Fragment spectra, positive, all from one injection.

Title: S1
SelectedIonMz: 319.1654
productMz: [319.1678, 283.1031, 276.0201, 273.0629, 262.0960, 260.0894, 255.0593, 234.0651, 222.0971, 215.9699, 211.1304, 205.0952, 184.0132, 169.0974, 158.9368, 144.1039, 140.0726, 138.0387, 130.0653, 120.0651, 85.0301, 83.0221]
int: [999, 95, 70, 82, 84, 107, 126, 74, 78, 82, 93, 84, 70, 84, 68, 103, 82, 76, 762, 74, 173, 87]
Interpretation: By mass alone: 169.0974 C8H13N2O2+, 130.0653 C9H8N+, 120.0651 C4H10NO3+. Commonly read as 130.0653 (indole methylene), though other structures fit. It comes off at 3.0 min.

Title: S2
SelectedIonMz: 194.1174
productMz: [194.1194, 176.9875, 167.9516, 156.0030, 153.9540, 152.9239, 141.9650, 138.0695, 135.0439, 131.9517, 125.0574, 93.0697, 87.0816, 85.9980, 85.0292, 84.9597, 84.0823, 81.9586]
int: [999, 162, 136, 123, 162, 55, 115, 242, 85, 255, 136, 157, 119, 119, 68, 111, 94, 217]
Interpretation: Mass differences fit C3H9N to 135.0439. By mass alone: 93.0697 C7H9+. It comes off at 3.0 min.

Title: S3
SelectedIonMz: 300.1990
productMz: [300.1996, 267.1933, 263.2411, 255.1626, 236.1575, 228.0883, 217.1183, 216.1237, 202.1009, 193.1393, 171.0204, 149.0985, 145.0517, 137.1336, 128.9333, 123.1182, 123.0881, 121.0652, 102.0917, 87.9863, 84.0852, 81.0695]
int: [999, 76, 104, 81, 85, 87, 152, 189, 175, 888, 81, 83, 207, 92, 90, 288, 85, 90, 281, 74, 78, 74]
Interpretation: By mass alone: 102.0917 C5H12NO+, 81.0695 C6H9+. It comes off at 3.0 min.

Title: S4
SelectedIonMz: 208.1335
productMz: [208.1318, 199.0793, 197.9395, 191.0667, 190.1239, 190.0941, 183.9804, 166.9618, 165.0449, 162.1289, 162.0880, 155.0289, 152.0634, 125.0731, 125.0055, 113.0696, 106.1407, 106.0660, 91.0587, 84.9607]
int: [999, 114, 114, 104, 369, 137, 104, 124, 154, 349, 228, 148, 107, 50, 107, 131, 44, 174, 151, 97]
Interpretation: The ion is C12H18NO2+. It comes off at 3.0 min.

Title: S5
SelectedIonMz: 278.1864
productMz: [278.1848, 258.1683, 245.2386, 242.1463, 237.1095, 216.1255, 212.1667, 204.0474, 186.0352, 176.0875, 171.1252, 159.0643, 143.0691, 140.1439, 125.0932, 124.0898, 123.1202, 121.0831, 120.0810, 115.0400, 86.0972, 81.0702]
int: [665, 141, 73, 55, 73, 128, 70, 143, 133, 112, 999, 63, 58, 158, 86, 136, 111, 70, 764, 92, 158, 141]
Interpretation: Best ion formula, uncertain: C15H24N3O2+. Confidence 0.55. It comes off at 3.0 min.
Peak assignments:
  81.0702 C6H9+
  86.0972 C5H12N+
  120.0810 C8H10N+
  140.1439 C9H18N+
  216.1255 C13H16N2O+•
  278.1848 C15H24N3O2+ (precursor)

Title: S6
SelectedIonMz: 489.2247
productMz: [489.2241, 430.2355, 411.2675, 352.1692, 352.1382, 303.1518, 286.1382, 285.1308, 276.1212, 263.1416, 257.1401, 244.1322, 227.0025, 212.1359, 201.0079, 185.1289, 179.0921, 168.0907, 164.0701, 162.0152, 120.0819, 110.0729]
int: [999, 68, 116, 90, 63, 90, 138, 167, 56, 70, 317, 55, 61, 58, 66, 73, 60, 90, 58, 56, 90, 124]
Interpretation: Best ion formula, uncertain: C26H29N6O4+. Confidence 0.70. It comes off at 3.1 min.
Ranked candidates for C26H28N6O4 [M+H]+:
  0.35 NC(Cc1cnc[nH]1)C(=O)NC(Cc1ccccc1)C(=O)NC(Cc1c[nH]c2ccccc12)C(=O)O
  0.19 NC(Cc1ccccc1)C(=O)NC(Cc1cnc[nH]1)C(=O)NC(Cc1c[nH]c2ccccc12)C(=O)O
  0.46 not listed
Peak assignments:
  164.0701 C9H10NO2+
  179.0921 C8H11N4O+
  185.1289 C9H17N2O2+
  212.1359 C5H18N5O4+
  257.1401 C14H17N4O+
  263.1416 C17H17N3+•
  276.1212 C13H16N4O3+•
  285.1308 C10H17N6O4+
  286.1382 C10H18N6O4+•
  489.2241 C26H29N6O4+ (precursor)

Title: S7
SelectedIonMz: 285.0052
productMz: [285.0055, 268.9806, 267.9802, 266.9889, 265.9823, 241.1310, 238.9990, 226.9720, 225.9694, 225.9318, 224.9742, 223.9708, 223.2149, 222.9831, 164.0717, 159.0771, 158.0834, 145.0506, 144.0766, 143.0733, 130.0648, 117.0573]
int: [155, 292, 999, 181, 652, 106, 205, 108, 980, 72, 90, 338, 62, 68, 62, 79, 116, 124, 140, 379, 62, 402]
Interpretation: Mass differences fit CH2O2 to 238.9990. It comes off at 3.1 min.

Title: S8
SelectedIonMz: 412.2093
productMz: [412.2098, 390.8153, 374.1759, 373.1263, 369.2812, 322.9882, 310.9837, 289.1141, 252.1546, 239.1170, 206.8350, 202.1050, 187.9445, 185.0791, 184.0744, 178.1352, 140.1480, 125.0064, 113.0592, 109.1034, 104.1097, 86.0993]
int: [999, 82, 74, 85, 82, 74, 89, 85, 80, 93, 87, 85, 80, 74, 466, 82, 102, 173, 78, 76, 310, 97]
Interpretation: Best ion formula, uncertain: C17H35NO8P+. This scan alone may not settle the call. It comes off at 3.1 min.

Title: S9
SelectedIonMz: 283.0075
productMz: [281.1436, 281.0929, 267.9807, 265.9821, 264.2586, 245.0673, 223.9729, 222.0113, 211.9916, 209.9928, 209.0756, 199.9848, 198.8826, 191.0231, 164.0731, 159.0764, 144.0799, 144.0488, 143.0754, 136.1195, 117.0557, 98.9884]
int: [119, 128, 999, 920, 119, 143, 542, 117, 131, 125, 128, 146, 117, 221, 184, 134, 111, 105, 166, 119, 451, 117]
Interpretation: Best ion formula, uncertain: C11H12BrN2O2+. Much of the strong signal is not assigned to this ion. It comes off at 3.1 min.

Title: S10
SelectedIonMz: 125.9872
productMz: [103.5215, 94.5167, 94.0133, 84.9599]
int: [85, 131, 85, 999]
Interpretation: Best ion formula, uncertain: C3H6Cl2N+. This scan alone may not settle the call. Confidence 0.88. It comes off at 3.1 min.
Peak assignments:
  84.9599 CH3Cl2+ (C2H3N lost)

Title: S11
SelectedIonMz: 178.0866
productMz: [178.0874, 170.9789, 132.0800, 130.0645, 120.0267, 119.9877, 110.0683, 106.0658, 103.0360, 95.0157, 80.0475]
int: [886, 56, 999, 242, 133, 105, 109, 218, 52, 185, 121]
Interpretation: C10H12NO2+; most likely C10H11NO2 as [M+H]+. No structure assigned. Confidence 0.90. It comes off at 3.2 min.
Ranked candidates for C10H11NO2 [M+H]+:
  0.11 1,2,3,4-Tetrahydroisoquinoline-3-carboxylic acid, O=C(O)C1Cc2ccccc2CN1
  0.03 7-methyl-5,6-dihydrocyclopenta[b]pyridine-7-carboxylic acid, CC1(C(=O)O)CCc2cccnc21
  0.86 not listed
Peak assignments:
  106.0658 C7H8N+ (C3H4O2 lost)
  130.0645 C9H8N+ (CH4O2 lost)
  132.0800 C9H10N+ (CH2O2 lost)
  178.0874 C10H12NO2+ (precursor)

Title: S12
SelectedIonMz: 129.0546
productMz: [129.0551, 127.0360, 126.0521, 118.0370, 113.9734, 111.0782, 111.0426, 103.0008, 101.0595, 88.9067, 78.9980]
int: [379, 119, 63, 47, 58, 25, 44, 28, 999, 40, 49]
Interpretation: C6H9O3+; most likely C6H8O3 as [M+H]+. No structure assigned. This scan alone may not settle the call. Confidence 0.74. It comes off at 3.2 min.
Peak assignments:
  101.0595 C5H9O2+ (CO lost)
  129.0551 C6H9O3+ (precursor)

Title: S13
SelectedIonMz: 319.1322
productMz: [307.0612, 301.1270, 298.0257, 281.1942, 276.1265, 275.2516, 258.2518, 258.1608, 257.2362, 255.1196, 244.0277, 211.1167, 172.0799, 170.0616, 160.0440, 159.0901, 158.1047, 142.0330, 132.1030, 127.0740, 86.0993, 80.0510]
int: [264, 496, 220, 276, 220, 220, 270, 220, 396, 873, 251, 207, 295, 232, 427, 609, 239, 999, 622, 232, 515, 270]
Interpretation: Mass differences fit HNCO to 276.1265. It comes off at 3.2 min.

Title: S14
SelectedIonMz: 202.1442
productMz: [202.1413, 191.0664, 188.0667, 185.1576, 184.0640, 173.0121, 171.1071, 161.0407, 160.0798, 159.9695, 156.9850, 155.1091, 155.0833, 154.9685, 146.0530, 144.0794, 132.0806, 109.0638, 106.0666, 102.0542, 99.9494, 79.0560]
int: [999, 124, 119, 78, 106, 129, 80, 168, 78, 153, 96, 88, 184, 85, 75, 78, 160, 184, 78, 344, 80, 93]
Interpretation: By mass alone: 102.0542 C4H8NO2+. It comes off at 3.3 min.

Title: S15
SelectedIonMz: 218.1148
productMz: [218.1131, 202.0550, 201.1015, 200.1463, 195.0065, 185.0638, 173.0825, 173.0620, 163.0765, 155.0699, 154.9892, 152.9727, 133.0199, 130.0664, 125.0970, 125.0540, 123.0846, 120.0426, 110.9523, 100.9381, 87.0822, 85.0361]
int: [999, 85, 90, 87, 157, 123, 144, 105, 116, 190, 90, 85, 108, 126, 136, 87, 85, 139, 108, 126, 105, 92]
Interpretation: Unknown. It comes off at 3.3 min.

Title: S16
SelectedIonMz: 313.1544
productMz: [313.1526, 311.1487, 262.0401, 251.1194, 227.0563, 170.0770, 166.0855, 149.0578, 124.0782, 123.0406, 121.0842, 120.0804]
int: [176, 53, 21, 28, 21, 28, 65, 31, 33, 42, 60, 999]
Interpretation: Tentatively Phe-Phe, NC(Cc1ccccc1)C(=O)NC(Cc1ccccc1)C(=O)O or a related isomer (C18H20N2O3, [M+H]+). Confidence 0.57. It comes off at 3.3 min.
Ranked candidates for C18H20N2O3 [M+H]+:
  0.57 Phe-Phe, NC(Cc1ccccc1)C(=O)NC(Cc1ccccc1)C(=O)O
  0.43 not listed
Peak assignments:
  120.0804 C8H10N+
  166.0855 C9H12NO2+
  313.1526 C18H21N2O3+ (precursor)

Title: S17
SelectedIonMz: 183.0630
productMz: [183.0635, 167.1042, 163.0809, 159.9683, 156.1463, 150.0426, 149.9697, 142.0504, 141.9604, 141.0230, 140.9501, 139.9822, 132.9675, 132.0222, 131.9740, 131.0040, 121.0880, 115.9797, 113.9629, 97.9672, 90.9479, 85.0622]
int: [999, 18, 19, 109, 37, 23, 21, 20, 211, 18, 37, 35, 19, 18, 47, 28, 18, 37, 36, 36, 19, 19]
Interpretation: Reads as inorganic or metal-containing ion. This scan alone may not settle the call. Confidence 0.78. It comes off at 3.3 min.

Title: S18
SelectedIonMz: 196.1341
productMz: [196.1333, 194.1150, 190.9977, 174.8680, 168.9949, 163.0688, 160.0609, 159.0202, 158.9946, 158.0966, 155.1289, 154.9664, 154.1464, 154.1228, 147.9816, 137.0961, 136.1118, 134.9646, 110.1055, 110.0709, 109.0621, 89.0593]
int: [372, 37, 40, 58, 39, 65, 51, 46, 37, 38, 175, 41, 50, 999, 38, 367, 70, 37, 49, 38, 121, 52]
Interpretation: Best ion formula, uncertain: C11H18NO2+. Confidence 0.55. It comes off at 3.3 min.
Peak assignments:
  136.1118 C9H14N+ (C2H4O2 lost)
  137.0961 C9H13O+ (C2H5NO lost)
  154.1228 C9H16NO+ (C2H2O lost)
  196.1333 C11H18NO2+ (precursor)

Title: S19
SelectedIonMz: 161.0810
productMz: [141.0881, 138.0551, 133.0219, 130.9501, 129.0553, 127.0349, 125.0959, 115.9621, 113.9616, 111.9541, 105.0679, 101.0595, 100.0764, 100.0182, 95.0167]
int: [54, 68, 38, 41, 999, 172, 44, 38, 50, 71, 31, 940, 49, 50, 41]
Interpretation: C7H13O4+; most likely C7H12O4 as [M+H]+. No structure assigned. This scan alone may not settle the call. Confidence 0.73. It comes off at 3.3 min.
Peak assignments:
  101.0595 C5H9O2+ (C2H4O2 lost)
  129.0553 C6H9O3+ (CH4O lost)

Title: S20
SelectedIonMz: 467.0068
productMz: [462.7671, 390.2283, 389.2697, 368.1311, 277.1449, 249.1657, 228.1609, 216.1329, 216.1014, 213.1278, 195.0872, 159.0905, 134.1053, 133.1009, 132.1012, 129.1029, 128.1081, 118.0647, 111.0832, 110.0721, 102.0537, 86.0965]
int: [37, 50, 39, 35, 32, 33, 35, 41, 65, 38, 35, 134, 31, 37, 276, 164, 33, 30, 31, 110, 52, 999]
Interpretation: By mass alone: 129.1029 C6H13N2O+, 86.0965 C5H12N+. Commonly read as 86.0965 (leucine or isoleucine immonium), though other structures fit. It comes off at 3.3 min.

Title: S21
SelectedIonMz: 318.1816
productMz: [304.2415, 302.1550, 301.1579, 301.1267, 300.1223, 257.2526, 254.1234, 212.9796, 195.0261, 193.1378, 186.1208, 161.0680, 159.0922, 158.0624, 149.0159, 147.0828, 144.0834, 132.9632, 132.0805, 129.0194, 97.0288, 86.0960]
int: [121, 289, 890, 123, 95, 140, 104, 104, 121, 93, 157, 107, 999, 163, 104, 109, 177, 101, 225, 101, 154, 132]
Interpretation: C17H24N3O3+; most likely C17H23N3O3 as [M+H]+. No structure assigned. It comes off at 3.4 min.

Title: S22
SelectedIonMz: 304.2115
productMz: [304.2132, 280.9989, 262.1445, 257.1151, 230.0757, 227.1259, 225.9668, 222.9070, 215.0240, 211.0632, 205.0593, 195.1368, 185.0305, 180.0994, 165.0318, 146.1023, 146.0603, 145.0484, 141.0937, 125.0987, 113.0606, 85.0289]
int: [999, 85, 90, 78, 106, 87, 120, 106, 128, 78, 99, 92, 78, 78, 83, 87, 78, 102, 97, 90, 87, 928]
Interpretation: Best ion formula, uncertain: C15H30NO5+. Confidence 0.56. It comes off at 3.4 min.
Peak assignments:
  85.0289 C4H5O2+
  113.0606 C6H9O2+
  146.0603 C9H8NO+
  304.2132 C15H30NO5+ (precursor)

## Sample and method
Organism: Homo sapiens
MS platform: maXis 4G
Preparation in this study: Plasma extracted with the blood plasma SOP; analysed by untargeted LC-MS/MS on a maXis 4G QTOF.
Material: blood plasma
Clinical group: healthy
Title: Nobel twin study blood plasma
Keywords: blood, serum, twins, NAFLD, Cirrhosis
Accession: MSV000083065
